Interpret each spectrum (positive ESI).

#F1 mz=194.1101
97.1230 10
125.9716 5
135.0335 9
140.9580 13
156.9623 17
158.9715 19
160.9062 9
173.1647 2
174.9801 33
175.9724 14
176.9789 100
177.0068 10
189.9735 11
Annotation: Likely inorganic or metal-containing ion. A better scan would help confirm this. (p = 0.78). RT = 4.2 min

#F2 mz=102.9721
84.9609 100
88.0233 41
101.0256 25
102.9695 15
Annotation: Likely inorganic or metal-containing ion. A better scan would help confirm this. (p = 0.78). RT = 4.2 min

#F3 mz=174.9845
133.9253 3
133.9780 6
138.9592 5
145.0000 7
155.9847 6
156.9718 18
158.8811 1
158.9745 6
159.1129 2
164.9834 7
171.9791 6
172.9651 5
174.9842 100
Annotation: Likely inorganic or metal-containing ion. A better scan would help confirm this. (p = 0.78). RT = 4.2 min

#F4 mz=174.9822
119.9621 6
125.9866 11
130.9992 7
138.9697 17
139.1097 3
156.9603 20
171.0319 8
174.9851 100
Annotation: Likely inorganic or metal-containing ion. A better scan would help confirm this. (p = 0.73). RT = 4.4 min

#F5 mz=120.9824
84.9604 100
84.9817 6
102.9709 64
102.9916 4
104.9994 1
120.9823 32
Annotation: Likely inorganic or metal-containing ion. A better scan would help confirm this. (p = 0.74). RT = 4.4 min

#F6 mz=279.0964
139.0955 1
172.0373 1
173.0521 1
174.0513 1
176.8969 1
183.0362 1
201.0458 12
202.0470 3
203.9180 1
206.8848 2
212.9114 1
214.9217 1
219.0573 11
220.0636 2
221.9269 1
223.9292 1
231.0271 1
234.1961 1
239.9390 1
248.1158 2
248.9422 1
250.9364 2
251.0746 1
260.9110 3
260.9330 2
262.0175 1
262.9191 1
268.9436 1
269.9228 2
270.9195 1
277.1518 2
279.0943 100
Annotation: Tentatively Triphenylphosphine oxide, O=P(c1ccccc1)(c1ccccc1)c1ccccc1 (C18H15OP, [M+H]+). RT = 4.5 min

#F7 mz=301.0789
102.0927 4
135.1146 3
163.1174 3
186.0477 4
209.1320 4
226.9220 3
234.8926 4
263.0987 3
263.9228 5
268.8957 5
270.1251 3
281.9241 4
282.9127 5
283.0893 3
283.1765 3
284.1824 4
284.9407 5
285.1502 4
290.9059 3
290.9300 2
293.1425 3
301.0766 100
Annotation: Ion formula probably C18H15NaOP+. This ion alone may not settle the call. RT = 4.5 min

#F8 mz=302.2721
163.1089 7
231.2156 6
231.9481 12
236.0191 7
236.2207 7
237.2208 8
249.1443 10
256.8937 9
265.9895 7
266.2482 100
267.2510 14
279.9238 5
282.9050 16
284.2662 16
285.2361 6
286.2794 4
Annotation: Ion formula probably C17H36NO3+. A better scan would help confirm this. (p = 0.68). RT = 4.6 min

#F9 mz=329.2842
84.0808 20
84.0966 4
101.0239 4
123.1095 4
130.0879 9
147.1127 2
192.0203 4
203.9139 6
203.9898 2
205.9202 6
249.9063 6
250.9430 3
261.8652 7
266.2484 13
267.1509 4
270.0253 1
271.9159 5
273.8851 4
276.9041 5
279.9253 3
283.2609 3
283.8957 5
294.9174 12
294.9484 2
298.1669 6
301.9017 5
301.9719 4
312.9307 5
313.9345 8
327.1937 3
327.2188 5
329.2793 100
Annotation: Ion formula probably C18H37N2O3+. A better scan would help confirm this. RT = 4.6 min

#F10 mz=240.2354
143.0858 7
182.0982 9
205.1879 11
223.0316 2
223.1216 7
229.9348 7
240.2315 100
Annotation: Ion formula probably C15H30NO+. May be an in-source fragment. RT = 4.7 min

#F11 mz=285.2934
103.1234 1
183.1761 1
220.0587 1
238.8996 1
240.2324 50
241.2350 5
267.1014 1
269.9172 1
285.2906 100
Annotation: Likely N-[3-(Dimethylamino)propyl]dodecanamide, CCCCCCCCCCCC(=O)NCCCN(C)C or a close isomer (C17H36N2O, [M+H]+). Class: Fatty Acyls. (p = 0.90). RT = 4.7 min.
Candidates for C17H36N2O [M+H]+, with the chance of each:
- N-[3-(Dimethylamino)propyl]dodecanamide, CCCCCCCCCCCC(=O)NCCCN(C)C: 0.90
- other: 0.10

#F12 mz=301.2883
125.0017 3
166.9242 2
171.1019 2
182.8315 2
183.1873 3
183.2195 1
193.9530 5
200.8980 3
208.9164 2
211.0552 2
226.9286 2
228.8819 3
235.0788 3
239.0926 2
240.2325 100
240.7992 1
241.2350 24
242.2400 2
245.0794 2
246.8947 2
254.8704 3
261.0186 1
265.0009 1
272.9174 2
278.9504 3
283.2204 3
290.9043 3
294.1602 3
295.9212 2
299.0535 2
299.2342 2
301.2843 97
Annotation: Tentatively lauramidopropyl dimethylamine oxide, CCCCCCCCCCCC(=O)NCCC[N+](C)(C)[O-] or a related isomer (C17H36N2O2, [M+H]+). A better scan would help confirm this. (p = 0.51). RT = 4.7 min.
Candidates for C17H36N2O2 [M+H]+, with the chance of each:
- lauramidopropyl dimethylamine oxide, CCCCCCCCCCCC(=O)NCCC[N+](C)(C)[O-]: 0.51
- other: 0.49

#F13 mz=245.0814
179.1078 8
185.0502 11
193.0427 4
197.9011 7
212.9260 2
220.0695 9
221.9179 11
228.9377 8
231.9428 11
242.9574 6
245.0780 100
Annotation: Ion formula probably C12H14NaO4+. This ion alone may not settle the call. RT = 4.7 min

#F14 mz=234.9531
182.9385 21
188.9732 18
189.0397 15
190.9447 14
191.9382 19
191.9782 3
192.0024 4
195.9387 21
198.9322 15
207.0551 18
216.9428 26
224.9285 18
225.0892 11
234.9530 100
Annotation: Losses from the precursor: H2O to 216.9428, 2 H2O to 198.9322. RT = 4.8 min

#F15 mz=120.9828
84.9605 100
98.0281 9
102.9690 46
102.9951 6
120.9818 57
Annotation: Likely inorganic or metal-containing ion. A better scan would help confirm this. (p = 0.78). RT = 4.8 min

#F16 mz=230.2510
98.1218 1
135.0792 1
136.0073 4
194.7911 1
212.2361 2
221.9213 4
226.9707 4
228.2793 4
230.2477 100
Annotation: Ion formula probably C14H32NO+. A better scan would help confirm this. RT = 5.0 min

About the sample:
Organism: Homo sapiens
Mass spectrometer: maXis
Preparation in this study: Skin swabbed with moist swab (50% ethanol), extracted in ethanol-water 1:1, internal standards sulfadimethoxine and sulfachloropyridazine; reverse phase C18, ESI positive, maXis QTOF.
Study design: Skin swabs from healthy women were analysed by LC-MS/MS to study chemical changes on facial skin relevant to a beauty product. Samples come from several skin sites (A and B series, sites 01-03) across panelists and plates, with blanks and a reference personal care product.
Method: C18 reverse phase, ESI positive, maXis
Extract: ethanol-water 1:1
Clinical group: healthy
Material: facial skin swab
Title: Shiseido skin samples
Repository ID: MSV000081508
